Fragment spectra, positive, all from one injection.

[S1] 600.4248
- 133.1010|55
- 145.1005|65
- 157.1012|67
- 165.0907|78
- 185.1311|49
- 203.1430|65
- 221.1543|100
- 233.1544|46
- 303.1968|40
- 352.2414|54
Ion formula probably C36H58NO6+. (p = 0.56). It comes off at 10.5 min.
Fragment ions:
m/z 133.1010 C10H13+
m/z 145.1005 C11H13+
m/z 157.1012 C12H13+
m/z 165.0907 C10H13O2+
m/z 185.1311 C14H17+
m/z 203.1430 C14H19O+
m/z 221.1543 C14H21O2+
m/z 233.1544 C15H21O2+
m/z 303.1968 C19H27O3+

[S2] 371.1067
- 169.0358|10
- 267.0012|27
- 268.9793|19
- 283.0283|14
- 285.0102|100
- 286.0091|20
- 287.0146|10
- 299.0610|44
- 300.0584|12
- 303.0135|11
Reads as siloxane background ion. (p = 0.95). It comes off at 11.7 min.

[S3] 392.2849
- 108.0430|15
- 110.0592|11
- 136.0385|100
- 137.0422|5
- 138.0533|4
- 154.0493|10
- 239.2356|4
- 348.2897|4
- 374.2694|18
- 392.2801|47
[M+H]+ of C23H37NO4; probably 5-(hexadecanoylamino)-2-hydroxybenzoic acid, CCCCCCCCCCCCCCCC(=O)Nc1ccc(O)c(C(=O)O)c1 or a near isomer. Class: Benzene and substituted derivatives. (p = 0.75). It comes off at 11.2 min.
Fragment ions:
m/z 108.0430 C6H6NO+
m/z 110.0592 C6H8NO+
m/z 136.0385 C7H6NO2+
m/z 138.0533 C7H8NO2+
m/z 154.0493 C7H8NO3+
m/z 239.2356 C16H31O+
m/z 348.2897 C22H38NO2+ (CO2 lost)
m/z 374.2694 C23H36NO3+ (H2O lost)
m/z 392.2801 C23H38NO4+ (precursor)
Candidates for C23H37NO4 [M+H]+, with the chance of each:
5-(hexadecanoylamino)-2-hydroxybenzoic acid, CCCCCCCCCCCCCCCC(=O)Nc1ccc(O)c(C(=O)O)c1 (0.75)
none of these (0.25)

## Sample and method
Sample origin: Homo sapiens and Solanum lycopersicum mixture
Mass spectrometer: maXis
Preparation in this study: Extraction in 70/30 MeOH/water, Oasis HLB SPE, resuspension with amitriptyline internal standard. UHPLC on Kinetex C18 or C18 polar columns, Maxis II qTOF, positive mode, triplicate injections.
Sample metadata: extract: 70/30 methanol/water, SPE Oasis HLB; material: mixture of human serum (NIST SRM 1950), human fecal extracts and tomato seedling extract; serum percent: 0
Data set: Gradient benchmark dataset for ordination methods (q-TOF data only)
